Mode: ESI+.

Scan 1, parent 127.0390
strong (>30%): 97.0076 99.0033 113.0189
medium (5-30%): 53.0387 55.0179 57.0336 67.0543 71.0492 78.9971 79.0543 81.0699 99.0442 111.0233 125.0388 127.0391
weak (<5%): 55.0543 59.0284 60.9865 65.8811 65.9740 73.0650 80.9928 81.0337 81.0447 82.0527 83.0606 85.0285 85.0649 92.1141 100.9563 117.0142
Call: Ion formula probably C6H7O3+. Much of the strong signal is not assigned to this ion. The spectrum may be mixed. tR 551 s. CE 35.

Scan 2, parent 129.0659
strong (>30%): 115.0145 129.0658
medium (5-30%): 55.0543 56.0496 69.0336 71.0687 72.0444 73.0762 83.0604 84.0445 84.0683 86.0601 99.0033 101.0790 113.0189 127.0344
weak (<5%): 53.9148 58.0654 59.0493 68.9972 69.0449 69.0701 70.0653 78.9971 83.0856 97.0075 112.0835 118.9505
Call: Composition C5H9N2O2+; not identified further. Confidence 0.98. The spectrum may be mixed. tR 552 s. CE 35.
Fragment ions: m/z 129.0658 C5H9N2O2+ precursor; m/z 86.0601 C4H8NO+ (loss of HNCO); m/z 84.0445 C4H6NO+ (loss of CH3NO); m/z 83.0604 C4H7N2+ (loss of CH2O2); m/z 73.0762 C3H9N2+ (loss of C2O2); m/z 72.0444 C3H6NO+ (loss of C2H3NO); m/z 70.0653 C4H8N+ (loss of CHNO2); m/z 69.0449 C3H5N2+ (loss of C2H4O2); m/z 69.0336 C4H5O+ (loss of CH4N2O); m/z 68.9972 C3HO2+ (loss of C2H8N2); m/z 59.0493 C3H7O+ (loss of C2H2N2O); m/z 58.0654 C3H8N+ (loss of C2HNO2); m/z 56.0496 C3H6N+ (loss of C2H3NO2); m/z 55.0543 C4H7+ (loss of CH2N2O2)

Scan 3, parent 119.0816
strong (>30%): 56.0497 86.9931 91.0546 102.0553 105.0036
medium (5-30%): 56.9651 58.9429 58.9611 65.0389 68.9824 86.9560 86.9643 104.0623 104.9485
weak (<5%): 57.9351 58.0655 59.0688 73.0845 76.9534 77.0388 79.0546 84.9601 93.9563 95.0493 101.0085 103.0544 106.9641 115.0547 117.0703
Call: Ion C4H11N2O2+, likely [M+H]+ of C4H10N2O2; structure open. The spectrum may be mixed. tR 552 s. CE 35.

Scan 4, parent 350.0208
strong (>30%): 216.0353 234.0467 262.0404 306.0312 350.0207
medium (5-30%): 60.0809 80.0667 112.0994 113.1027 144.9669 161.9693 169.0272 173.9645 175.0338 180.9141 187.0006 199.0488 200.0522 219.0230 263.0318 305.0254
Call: Neutral losses: CO2 to 306.0312. Low-mass fragments fit 60.0809 C3H10N+. No formula scored well. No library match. tR 552 s. CE 35.

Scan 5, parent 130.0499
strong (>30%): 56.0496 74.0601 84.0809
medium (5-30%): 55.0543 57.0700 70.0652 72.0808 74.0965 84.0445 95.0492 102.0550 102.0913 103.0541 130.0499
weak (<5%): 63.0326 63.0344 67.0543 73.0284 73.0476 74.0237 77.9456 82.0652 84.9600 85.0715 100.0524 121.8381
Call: Composition C5H8NO3+; not identified further. The spectrum may be mixed. tR 552 s. CE 35.

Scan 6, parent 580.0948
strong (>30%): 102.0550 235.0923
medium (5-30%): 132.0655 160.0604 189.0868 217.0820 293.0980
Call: Low-mass fragments fit 160.0604 C6H10NO4+, 132.0655 C5H10NO3+, 102.0550 C4H8NO2+. Tentative formulas, best first: C16H28N3O16P2+ 0.26. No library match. tR 553 s. CE 35.

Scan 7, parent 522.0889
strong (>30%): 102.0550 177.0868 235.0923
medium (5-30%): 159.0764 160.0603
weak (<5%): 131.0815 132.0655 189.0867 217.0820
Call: Low-mass fragments fit 160.0603 C6H10NO4+, 159.0764 C6H11N2O3+, 102.0550 C4H8NO2+. Tentative formulas, best first: C14H26N3O14P2+ 0.44. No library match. tR 553 s. CE 35.

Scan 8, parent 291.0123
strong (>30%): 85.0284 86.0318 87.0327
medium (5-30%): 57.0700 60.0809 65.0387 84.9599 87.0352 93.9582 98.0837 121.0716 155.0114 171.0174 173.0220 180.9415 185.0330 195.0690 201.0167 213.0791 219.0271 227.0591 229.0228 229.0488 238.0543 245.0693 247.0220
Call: Neutral losses: CO2 to 247.0220. Low-mass fragments fit 85.0284 C4H5O2+, 65.0387 C5H5+, 60.0809 C3H10N+, 57.0700 C4H9+. Commonly read as 85.0284 (the acylcarnitine marker), though other structures fit. No formula scored well. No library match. tR 553 s. CE 35.

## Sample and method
MS platform: Thermo Orbitrap ID-X tribrid
Run type: pooled QC
Sample: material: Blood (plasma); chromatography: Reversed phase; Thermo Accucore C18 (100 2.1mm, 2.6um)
Data set: Metabolomics of COVID patients
